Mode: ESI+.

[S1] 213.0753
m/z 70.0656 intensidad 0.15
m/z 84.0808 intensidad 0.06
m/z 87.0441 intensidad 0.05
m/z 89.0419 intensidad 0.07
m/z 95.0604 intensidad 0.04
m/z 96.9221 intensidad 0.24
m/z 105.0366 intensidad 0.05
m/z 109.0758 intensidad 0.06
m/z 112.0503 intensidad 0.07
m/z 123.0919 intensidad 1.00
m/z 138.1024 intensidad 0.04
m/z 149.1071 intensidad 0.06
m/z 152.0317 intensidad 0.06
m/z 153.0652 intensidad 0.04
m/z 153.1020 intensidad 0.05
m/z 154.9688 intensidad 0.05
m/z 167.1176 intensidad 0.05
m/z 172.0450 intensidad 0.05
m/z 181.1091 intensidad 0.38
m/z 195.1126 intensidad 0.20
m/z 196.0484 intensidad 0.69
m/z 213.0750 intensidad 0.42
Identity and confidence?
Composition C6H14KN4O2+; not identified further. Another ion of the same compound would help confirm this. RT = 0.6 min

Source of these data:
Mass spectrometer: Q Exactive
Study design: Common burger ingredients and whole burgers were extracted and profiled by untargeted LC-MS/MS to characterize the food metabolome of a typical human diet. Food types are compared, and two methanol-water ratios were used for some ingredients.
Material: Fries
Extract: methanol-water 1:1
Method: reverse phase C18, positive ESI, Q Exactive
Title: Burger ingredients common human diet
Tags: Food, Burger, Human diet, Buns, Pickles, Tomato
